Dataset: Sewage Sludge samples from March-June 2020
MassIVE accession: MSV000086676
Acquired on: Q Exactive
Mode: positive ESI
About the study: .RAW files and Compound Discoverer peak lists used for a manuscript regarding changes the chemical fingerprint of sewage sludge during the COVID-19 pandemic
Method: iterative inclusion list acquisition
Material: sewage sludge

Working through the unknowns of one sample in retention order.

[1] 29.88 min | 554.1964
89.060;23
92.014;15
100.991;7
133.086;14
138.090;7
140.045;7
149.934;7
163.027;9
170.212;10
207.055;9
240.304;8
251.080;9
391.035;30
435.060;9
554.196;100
Fragments with one fitting formula: 133.086 C6H13O3+, 89.060 C4H9O2+. Commonly read as 133.086 (polyethylene glycol unit), 89.060 (polyethylene glycol unit), though other structures fit.

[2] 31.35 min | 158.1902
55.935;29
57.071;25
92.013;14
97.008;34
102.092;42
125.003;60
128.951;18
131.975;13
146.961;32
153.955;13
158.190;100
Ion formula probably C10H24N+. This spectrum alone may not be enough to confirm it.

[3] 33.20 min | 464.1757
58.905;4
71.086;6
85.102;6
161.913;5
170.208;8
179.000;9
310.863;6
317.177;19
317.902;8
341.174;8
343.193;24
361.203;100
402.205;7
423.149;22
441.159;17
Fragments with one fitting formula: 85.102 C6H13+, 71.086 C5H11+.

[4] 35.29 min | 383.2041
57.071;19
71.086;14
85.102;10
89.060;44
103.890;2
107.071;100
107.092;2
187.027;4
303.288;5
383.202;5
Fragments with one fitting formula: 107.071 C4H11O3+, 89.060 C4H9O2+, 85.102 C6H13+. Commonly read as 89.060 (polyethylene glycol unit), though other structures fit.

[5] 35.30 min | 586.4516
57.071;32 C4H9+
71.086;24 C5H11+
73.066;7 C4H9O+
85.102;21 C6H13+
89.060;100 C4H9O2+
117.091;9 C6H13O2+
133.077;7
133.086;26 C6H13O3+
149.025;7
170.220;7
177.113;10 C8H17O4+
243.231;10
274.198;8
569.428;36 C29H61O10+ (NH3 lost)
586.451;45 C29H64NO10+ precursor
Tentatively CCCCCCCCCCCOCCOCCOCCOCCOCCOCCOCCOCCOCCO or a related isomer (C29H60O10, [M+NH4]+). Class: Organooxygen compounds.
Ranked candidates for C29H60O10 [M+NH4]+: CCCCCCCCCCCOCCOCCOCCOCCOCCOCCOCCOCCOCCO 59%; something else 41%

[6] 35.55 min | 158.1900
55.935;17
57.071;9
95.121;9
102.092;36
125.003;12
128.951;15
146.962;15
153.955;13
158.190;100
Ion formula probably C10H24N+.

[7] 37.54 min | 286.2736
57.071;5 C4H9+
58.066;45 C3H8N+
60.082;6 C3H10N+
71.086;6 C5H11+
76.076;100 C3H10NO+
85.101;5 C6H13+
92.011;10
95.003;4
161.881;5
166.799;4
255.232;9 C16H31O2+ (CH5N lost)
268.263;6 C17H34NO+ (H2O lost)
271.759;5
286.274;28 C17H36NO2+ precursor
Tentatively N-(2-hydroxypropyl)tetradecanamide, CCCCCCCCCCCCCC(=O)NCC(C)O or a related isomer (C17H35NO2, [M+H]+). Class: Fatty Acyls.
Ranked candidates for C17H35NO2 [M+H]+: N-(2-hydroxypropyl)tetradecanamide, CCCCCCCCCCCCCC(=O)NCC(C)O 34%; something else 66%

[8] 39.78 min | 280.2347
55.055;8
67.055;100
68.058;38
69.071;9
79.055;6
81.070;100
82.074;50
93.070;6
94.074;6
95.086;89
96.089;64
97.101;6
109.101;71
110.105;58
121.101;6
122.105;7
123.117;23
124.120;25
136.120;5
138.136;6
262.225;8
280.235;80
Composition C18H31O2+; not identified further. Class: Fatty Acyls. The selected precursor is its M+1 isotope peak.

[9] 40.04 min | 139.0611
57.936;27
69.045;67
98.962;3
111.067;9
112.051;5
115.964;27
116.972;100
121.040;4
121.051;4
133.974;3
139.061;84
Fragments with one fitting formula: 112.051 C4H6N3O+, 111.067 C4H7N4+.

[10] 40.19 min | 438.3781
57.071;43 C4H9+
59.050;14 C3H7O+
61.040;6
71.086;27 C5H11+
77.111;7
78.077;6
85.102;22 C6H13+
87.883;6
89.060;100
92.013;15
105.968;6
126.157;6
133.086;44
170.211;10
177.112;9
239.147;36
324.671;7
389.030;8
421.351;54
Ion formula probably C23H52NO6+. This ion alone may not settle the call.

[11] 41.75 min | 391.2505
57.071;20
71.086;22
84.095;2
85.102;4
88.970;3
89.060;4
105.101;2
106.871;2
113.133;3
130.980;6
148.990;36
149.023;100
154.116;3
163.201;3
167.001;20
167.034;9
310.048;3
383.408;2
Ion formula probably C20H39O5S+. This spectrum alone may not be enough to confirm it.

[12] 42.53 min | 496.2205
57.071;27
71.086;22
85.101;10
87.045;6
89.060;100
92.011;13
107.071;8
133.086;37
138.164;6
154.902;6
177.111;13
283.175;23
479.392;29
Fragments with one fitting formula: 133.086 C6H13O3+, 107.071 C4H11O3+, 89.060 C4H9O2+, 87.045 C4H7O2+, 85.101 C6H13+. Commonly read as 133.086 (polyethylene glycol unit), 89.060 (polyethylene glycol unit), though other structures fit.

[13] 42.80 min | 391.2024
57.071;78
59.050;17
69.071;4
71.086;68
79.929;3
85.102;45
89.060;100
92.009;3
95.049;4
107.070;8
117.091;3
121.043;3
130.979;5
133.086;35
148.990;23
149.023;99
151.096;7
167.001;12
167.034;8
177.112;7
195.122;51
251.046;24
Ion formula probably C22H32O4P+. This spectrum alone may not be enough to confirm it.

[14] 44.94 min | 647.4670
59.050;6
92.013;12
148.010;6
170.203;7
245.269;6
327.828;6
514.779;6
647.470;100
Ion formula probably C33H68NaO10+. This ion alone may not settle the call.

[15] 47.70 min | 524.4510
57.071;30 C4H9+
69.071;5 C5H9+
71.086;26 C5H11+
73.066;5 C4H9O+
81.106;4
82.896;4
83.086;6 C6H11+
85.102;15 C6H13+
87.044;4 C4H7O2+
89.060;100
92.012;16
107.071;5 C4H11O3+
133.086;39
170.214;7
177.112;6
507.425;36
524.450;10 C28H62NO7+ precursor
Tentatively CCCCCCCCCCCCCCCCOCCOCCOCCOCCOCCOCCO or a related isomer (C28H58O7, [M+NH4]+). Class: Organooxygen compounds.
Ranked candidates for C28H58O7 [M+NH4]+: CCCCCCCCCCCCCCCCOCCOCCOCCOCCOCCOCCO 64%; something else 36%

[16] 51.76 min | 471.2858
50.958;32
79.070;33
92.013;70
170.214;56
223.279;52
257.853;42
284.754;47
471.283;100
Composition C27H44KO4+; not identified further. This ion alone may not settle the call.

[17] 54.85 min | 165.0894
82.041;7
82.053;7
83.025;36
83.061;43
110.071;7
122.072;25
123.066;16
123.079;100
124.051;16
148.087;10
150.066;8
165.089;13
Mass differences fit C2H2O to 123.079. Fragments with one fitting formula: 124.051 C5H6N3O+, 123.066 C5H7N4+, 122.072 C6H8N3+, 110.071 C5H8N3+.
